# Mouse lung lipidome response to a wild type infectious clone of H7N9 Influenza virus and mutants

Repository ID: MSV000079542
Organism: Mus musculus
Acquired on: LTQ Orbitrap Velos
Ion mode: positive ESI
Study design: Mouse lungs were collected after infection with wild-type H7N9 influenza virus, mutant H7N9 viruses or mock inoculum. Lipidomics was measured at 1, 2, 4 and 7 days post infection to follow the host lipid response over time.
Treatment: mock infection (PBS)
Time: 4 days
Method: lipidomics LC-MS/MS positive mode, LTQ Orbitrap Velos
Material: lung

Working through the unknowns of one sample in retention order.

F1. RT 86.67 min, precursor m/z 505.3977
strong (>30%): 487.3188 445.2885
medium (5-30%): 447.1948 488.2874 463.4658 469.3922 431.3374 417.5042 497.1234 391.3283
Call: Ion formula probably C30H53N2O4+. A better scan would help confirm this. Some main peaks are unassigned, so the spectrum may be mixed.

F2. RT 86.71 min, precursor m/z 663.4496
strong (>30%): 495.2635 [C30H40O4P+] 551.3256 [C34H48O4P+]
medium (5-30%): 607.3881 [C38H56O4P+ (loss of C4H8)] 439.2012 [C26H32O4P+]
weak (<5%): 427.0617 217.0168 469.3267
Call: [M+H]+ of C42H63O4P, probably Tris(2,4-di-tert-butylphenyl)phosphate, CC(C)(C)c1ccc(OP(=O)(Oc2ccc(C(C)(C)C)cc2C(C)(C)C)Oc2ccc(C(C)(C)C)cc2C(C)(C)C)c(C(C)(C)C)c1.
Ranked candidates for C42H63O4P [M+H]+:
  Tris(2,4-di-tert-butylphenyl)phosphate, CC(C)(C)c1ccc(OP(=O)(Oc2ccc(C(C)(C)C)cc2C(C)(C)C)Oc2ccc(C(C)(C)C)cc2C(C)(C)C)c(C(C)(C)C)c1, p=80%
  tris(3,5-ditert-butylphenyl) phosphate, CC(C)(C)c1cc(OP(=O)(Oc2cc(C(C)(C)C)cc(C(C)(C)C)c2)Oc2cc(C(C)(C)C)cc(C(C)(C)C)c2)cc(C(C)(C)C)c1, p=4%
  something else, p=16%

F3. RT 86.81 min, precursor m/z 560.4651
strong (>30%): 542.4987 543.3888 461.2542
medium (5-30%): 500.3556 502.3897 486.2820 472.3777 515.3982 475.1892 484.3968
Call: Ion formula probably C35H62NO4+. A better scan would help confirm this. Some main peaks are unassigned, so the spectrum may be mixed.

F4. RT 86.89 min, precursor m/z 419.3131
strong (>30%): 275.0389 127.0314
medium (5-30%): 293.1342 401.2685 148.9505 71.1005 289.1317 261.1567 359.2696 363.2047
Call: Ion formula probably C26H43O4+. A better scan would help confirm this. Some main peaks are unassigned, so the spectrum may be mixed.

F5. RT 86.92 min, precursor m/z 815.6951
strong (>30%): 183.9997 [C3H7NO6P+] 797.7866
medium (5-30%): 630.6165 [C42H80NO2+] 755.7800
weak (<5%): 757.7931 796.9489 798.6942 756.7704
Call: Likely the lipid SM 42:1;O2 (C47H95N2O6P, [M+H]+). A better scan would help confirm this.

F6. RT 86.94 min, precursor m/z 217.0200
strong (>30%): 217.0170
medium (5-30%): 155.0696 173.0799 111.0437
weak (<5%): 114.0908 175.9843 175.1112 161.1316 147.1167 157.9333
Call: No formula scored well. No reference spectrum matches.

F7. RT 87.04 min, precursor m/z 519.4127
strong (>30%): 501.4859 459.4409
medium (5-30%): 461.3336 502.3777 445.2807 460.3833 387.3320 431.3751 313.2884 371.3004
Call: Ion formula probably C31H55N2O4+. A better scan would help confirm this.

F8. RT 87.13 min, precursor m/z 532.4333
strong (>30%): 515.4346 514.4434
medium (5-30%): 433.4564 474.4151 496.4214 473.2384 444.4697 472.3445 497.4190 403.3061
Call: Ion formula probably C33H58NO4+.

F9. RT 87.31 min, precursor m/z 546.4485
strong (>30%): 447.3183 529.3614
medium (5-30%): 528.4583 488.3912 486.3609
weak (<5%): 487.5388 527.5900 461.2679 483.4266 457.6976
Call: Ion formula probably C34H60NO4+. A better scan would help confirm this. Some main peaks are unassigned, so the spectrum may be mixed.

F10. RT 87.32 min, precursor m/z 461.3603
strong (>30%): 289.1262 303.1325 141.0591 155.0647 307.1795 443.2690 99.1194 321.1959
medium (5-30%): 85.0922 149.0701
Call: Ion formula probably C29H49O4+. A better scan would help confirm this. Some main peaks are unassigned, so the spectrum may be mixed.

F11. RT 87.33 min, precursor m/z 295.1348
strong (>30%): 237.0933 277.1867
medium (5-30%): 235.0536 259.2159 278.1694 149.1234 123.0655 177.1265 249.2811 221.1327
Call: Likely siloxane background ion. A better scan would help confirm this.

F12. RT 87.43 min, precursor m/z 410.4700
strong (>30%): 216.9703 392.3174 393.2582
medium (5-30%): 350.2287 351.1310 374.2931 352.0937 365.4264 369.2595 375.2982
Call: Ion formula probably C28H60N+. A better scan would help confirm this. Some main peaks are unassigned, so the spectrum may be mixed.

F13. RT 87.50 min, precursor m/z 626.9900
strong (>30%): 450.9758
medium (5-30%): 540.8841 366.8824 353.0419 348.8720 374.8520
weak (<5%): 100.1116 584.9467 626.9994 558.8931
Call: Likely inorganic or metal-containing ion.

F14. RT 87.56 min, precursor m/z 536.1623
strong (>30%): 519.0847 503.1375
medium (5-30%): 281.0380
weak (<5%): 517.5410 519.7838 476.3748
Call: Likely siloxane background ion. A better scan would help confirm this.

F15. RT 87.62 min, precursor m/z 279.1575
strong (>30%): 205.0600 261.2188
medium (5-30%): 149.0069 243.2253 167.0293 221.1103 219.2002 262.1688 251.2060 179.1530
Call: Ion formula C16H23O4+; adduct and structure open. A better scan would help confirm this. Some main peaks are unassigned, so the spectrum may be mixed.

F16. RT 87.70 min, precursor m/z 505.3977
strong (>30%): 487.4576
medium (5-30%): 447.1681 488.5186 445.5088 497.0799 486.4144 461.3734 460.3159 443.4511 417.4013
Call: Ion formula probably C30H53N2O4+. A better scan would help confirm this. Some main peaks are unassigned, so the spectrum may be mixed.

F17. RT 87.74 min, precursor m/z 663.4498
strong (>30%): 495.2633 [C30H40O4P+] 551.3254 [C34H48O4P+]
medium (5-30%): 607.3881 [C38H56O4P+ (loss of C4H8)] 439.2011 [C26H32O4P+]
weak (<5%): 427.0609 217.0166
Call: [M+H]+ of C42H63O4P, probably Tris(2,4-di-tert-butylphenyl)phosphate, CC(C)(C)c1ccc(OP(=O)(Oc2ccc(C(C)(C)C)cc2C(C)(C)C)Oc2ccc(C(C)(C)C)cc2C(C)(C)C)c(C(C)(C)C)c1. Likely class: Organic phosphoric acids and derivatives.
Ranked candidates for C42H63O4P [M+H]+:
  Tris(2,4-di-tert-butylphenyl)phosphate, CC(C)(C)c1ccc(OP(=O)(Oc2ccc(C(C)(C)C)cc2C(C)(C)C)Oc2ccc(C(C)(C)C)cc2C(C)(C)C)c(C(C)(C)C)c1, p=80%
  tris(3,5-ditert-butylphenyl) phosphate, CC(C)(C)c1cc(OP(=O)(Oc2cc(C(C)(C)C)cc(C(C)(C)C)c2)Oc2cc(C(C)(C)C)cc(C(C)(C)C)c2)cc(C(C)(C)C)c1, p=4%
  something else, p=16%

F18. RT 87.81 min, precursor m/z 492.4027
strong (>30%): 448.3771 [C28H50NO3+ (loss of C2H4O)]
medium (5-30%): 475.4109 447.4250 433.3344
weak (<5%): 435.4183 419.2451 476.2435
Call: Ion formula probably C30H54NO4+. A better scan would help confirm this.

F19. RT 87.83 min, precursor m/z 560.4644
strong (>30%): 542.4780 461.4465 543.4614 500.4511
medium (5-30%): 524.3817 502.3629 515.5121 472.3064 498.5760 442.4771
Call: Ion formula probably C35H62NO4+. A better scan would help confirm this.

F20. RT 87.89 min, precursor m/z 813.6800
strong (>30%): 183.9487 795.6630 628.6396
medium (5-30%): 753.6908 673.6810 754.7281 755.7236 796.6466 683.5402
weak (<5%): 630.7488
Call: Ion formula probably C47H94N2O6P+. A better scan would help confirm this.

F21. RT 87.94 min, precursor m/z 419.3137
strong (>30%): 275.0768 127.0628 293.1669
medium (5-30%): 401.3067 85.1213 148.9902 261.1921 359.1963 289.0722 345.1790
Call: Ion formula probably C26H43O4+. A better scan would help confirm this. Some main peaks are unassigned, so the spectrum may be mixed.

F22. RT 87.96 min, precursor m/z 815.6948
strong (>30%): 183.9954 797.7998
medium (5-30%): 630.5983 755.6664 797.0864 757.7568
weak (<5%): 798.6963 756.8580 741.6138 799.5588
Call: Ion formula probably C47H96N2O6P+.

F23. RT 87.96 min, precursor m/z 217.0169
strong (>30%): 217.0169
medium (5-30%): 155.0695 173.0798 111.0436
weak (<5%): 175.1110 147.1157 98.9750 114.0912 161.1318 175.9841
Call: By mass alone: 111.0436 C6H7O2+. No formula scored well. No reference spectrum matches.

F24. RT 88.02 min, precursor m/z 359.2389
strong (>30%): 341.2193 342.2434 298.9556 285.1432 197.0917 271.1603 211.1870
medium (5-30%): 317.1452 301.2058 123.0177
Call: By mass alone: 123.0177 C5H3N2O2+. No formula scored well. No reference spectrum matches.

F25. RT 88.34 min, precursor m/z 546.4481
strong (>30%): 447.3461 [C28H47O4+ (loss of C6H13N)] 529.4612
medium (5-30%): 528.4834 486.2379
weak (<5%): 490.3141 487.8436 511.3995 527.4559 510.5880 488.5598
Call: Ion formula probably C34H60NO4+.

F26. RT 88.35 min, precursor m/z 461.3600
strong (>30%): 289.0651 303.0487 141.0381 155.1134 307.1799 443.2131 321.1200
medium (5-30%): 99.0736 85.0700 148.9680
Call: Ion formula C29H49O4+; adduct and structure open. A better scan would help confirm this. Some main peaks are unassigned, so the spectrum may be mixed.

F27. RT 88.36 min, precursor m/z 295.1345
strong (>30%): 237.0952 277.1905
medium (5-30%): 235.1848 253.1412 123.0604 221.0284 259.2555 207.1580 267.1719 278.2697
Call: Likely siloxane background ion. A better scan would help confirm this.

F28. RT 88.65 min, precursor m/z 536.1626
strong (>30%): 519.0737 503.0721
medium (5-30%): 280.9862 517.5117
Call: Likely siloxane background ion. A better scan would help confirm this.

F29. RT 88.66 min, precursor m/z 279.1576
strong (>30%): 149.0223 [C8H5O3+] 137.0953 [C9H13O+] 121.1007 [C9H13+] 109.1006 [C8H13+] 221.1135
medium (5-30%): 123.0799 [C8H11O+] 95.0852 [C7H11+] 201.0446 123.1163 [C9H15+] 116.9674
Call: C16H23O4+; most likely C16H22O4 as [M+H]+. No structure assigned. Likely class: Benzene and substituted derivatives.
Ranked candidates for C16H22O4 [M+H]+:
  Dibutyl phthalate, CCCCOC(=O)c1ccccc1C(=O)OCCCC, p=26%
  MEHP, CCCCC(CC)COC(=O)c1ccccc1C(=O)O, p=9%
  Diisobutyl phthalate, CC(C)COC(=O)c1ccccc1C(=O)OCC(C)C, p=8%
  Octyl hydrogen phthalate, CCCCCCCCOC(=O)c1ccccc1C(=O)O, p=4%
  something else, p=53%

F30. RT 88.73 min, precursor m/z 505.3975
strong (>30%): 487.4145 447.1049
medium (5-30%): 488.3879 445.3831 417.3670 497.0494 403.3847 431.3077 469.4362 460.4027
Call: Ion formula probably C30H53N2O4+. A better scan would help confirm this.

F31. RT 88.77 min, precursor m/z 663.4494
strong (>30%): 495.2632 [C30H40O4P+] 551.3251 [C34H48O4P+]
medium (5-30%): 607.3883 [C38H56O4P+ (loss of C4H8)] 439.2006 [C26H32O4P+]
weak (<5%): 427.0609 217.0166
Call: [M+H]+ of C42H63O4P, probably Tris(2,4-di-tert-butylphenyl)phosphate, CC(C)(C)c1ccc(OP(=O)(Oc2ccc(C(C)(C)C)cc2C(C)(C)C)Oc2ccc(C(C)(C)C)cc2C(C)(C)C)c(C(C)(C)C)c1. Likely class: Organic phosphoric acids and derivatives.
Ranked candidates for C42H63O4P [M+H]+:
  Tris(2,4-di-tert-butylphenyl)phosphate, CC(C)(C)c1ccc(OP(=O)(Oc2ccc(C(C)(C)C)cc2C(C)(C)C)Oc2ccc(C(C)(C)C)cc2C(C)(C)C)c(C(C)(C)C)c1, p=80%
  tris(3,5-ditert-butylphenyl) phosphate, CC(C)(C)c1cc(OP(=O)(Oc2cc(C(C)(C)C)cc(C(C)(C)C)c2)Oc2cc(C(C)(C)C)cc(C(C)(C)C)c2)cc(C(C)(C)C)c1, p=4%
  something else, p=16%

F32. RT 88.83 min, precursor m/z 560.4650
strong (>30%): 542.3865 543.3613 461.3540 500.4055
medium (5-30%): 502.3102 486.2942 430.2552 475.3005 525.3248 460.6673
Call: Ion formula probably C35H62NO4+. A better scan would help confirm this.

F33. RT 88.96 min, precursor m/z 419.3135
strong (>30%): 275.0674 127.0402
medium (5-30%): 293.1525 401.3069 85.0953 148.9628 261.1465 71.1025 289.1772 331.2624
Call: Ion formula probably C26H43O4+. Some main peaks are unassigned, so the spectrum may be mixed.

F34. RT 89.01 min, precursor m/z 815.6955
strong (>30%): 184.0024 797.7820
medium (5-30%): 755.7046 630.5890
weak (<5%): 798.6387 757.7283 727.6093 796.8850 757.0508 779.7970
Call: Ion formula probably C47H96N2O6P+. A better scan would help confirm this.
